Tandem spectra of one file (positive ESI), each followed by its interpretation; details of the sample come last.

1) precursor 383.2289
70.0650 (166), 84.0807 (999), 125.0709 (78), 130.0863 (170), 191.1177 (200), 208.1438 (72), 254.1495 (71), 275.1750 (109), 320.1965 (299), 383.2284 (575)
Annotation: C18H31N4O5+; most likely C18H30N4O5 as [M+H]+. No structure assigned. Class: Carboxylic acids and derivatives. RT = 180 s.
Fragment ions: 383.2284 = C18H31N4O5+ precursor; 320.1965 = C17H26N3O3+ (CH5NO2 lost); 275.1750 = C16H23N2O2+; 254.1495 = C12H20N3O3+; 208.1438 = C11H18N3O+; 191.1177 = C11H15N2O+; 130.0863 = C6H12NO2+; 125.0709 = C6H9N2O+; 84.0807 = C5H10N+; 70.0650 = C4H8N+

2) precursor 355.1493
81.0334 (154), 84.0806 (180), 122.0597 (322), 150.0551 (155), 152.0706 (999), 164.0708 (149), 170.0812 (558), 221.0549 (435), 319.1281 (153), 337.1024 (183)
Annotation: Tentative composition C16H23N2O7+. RT = 179 s.
Fragment ions: 319.1281 = C16H19N2O5+ (2 H2O lost); 221.0549 = C10H9N2O4+; 170.0812 = C8H12NO3+; 164.0708 = C9H10NO2+; 152.0706 = C8H10NO2+; 150.0551 = C8H8NO2+; 122.0597 = C7H8NO+; 84.0806 = C5H10N+; 81.0334 = C5H5O+

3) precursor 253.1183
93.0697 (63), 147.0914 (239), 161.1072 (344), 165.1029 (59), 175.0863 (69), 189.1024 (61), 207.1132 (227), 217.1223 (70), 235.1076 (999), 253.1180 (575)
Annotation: [M+H]+ of C12H16N2O4; a weak lead is 3-ethyl-2,5-pyrazinedipropanoic acid, CCc1nc(CCC(=O)O)cnc1CCC(=O)O or something close to it. Class: Diazines. RT = 249 s.
Fragment ions: 253.1180 = C12H17N2O4+ precursor; 235.1076 = C12H15N2O3+ (H2O lost); 207.1132 = C11H15N2O2+ (CH2O2 lost); 189.1024 = C11H13N2O+ (CH2O2 + H2O lost); 175.0863 = C10H11N2O+ (C2H6O3 lost); 165.1029 = C9H13N2O+ (C3H4O3 lost); 161.1072 = C10H13N2+ (C2H4O4 lost); 147.0914 = C9H11N2+; 93.0697 = C7H9+
Structure candidates for C12H16N2O4 [M+H]+, most likely first: 3-ethyl-2,5-pyrazinedipropanoic acid, CCc1nc(CCC(=O)O)cnc1CCC(=O)O (0.43); Cc1nc(CCC(=O)O)c(C)nc1CCC(=O)O (0.11); O=C(O)CCCc1cnc(CCCC(=O)O)cn1 (in silico) (0.03); none of these (0.43)

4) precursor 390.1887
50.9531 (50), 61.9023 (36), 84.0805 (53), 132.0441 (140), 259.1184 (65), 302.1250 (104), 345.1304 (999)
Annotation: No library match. Formula: undetermined. Precursor loses C2H7N to 345.1304. Small ions: 84.0805 C5H10N+. RT = 163 s

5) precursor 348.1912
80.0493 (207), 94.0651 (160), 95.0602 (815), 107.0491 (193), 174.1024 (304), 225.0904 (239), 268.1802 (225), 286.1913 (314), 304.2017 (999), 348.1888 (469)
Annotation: Tentative composition C18H26N3O4+. This ion alone may not settle the call. RT = 261 s.
Fragment ions: 348.1888 = C18H26N3O4+ precursor; 304.2017 = C17H26N3O2+ (CO2 lost); 286.1913 = C17H24N3O+ (CH2O3 lost); 268.1802 = C17H22N3+ (CH4O4 lost); 225.0904 = C15H13O2+; 174.1024 = C10H12N3+; 107.0491 = C7H7O+; 95.0602 = C5H7N2+; 94.0651 = C6H8N+; 80.0493 = C5H6N+

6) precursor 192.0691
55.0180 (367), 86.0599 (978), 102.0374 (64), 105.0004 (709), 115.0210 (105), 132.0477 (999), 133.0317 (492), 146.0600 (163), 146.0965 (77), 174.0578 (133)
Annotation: Likely 3-(2-acetamidoethylsulfanyl)propanoic acid, CC(=O)NCCSCCC(=O)O (C7H13NO3S, [M+H]+). Class: Carboxylic acids and derivatives. RT = 133 s.
Fragment ions: 174.0578 = C7H12NO2S+ (H2O lost); 133.0317 = C5H9O2S+ from *CCSCCC(=O)O; 132.0477 = C5H10NOS+ from *CSCCNC(C)=O; 115.0210 = C5H7OS+ (C2H7NO2 lost); 105.0004 = C3H5O2S+ (C4H9NO lost); 102.0374 = C4H8NS+ (C3H6O3 lost); 86.0599 = C4H8NO+ from *CCNC(C)=O; 55.0180 = C3H3O+
Structure candidates for C7H13NO3S [M+H]+, most likely first: 3-(2-acetamidoethylsulfanyl)propanoic acid, CC(=O)NCCSCCC(=O)O (0.72); none of these (0.28)

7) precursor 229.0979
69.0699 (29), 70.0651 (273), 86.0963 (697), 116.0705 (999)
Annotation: Tentative composition C13H13N2O2+. This ion alone may not settle the call. RT = 190 s

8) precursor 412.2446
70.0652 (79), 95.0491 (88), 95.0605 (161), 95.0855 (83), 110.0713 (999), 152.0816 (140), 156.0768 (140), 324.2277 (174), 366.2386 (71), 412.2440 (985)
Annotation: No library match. Ranked ion formulas (unconfirmed): C20H34N3O6+, score 0.57. The first would be C20H33N3O6 as [M+H]+. Assuming C20H34N3O6+: fragment formulas: 366.2386 C19H32N3O4+, 324.2277 C17H30N3O3+, 156.0768 C6H10N3O2+, 152.0816 C7H10N3O+, 110.0713 C5H8N3+, 95.0855 C7H11+, 95.0605 C5H7N2+, 95.0491 C6H7O+, 70.0652 C4H8N+. RT = 244 s

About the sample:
Sample origin: Mus musculus
Acquired on: Q Exactive
Extract: 70% methanol
Genotype: wild type
Material: feces
Dataset: BAAT knockout mouse metabolome
MassIVE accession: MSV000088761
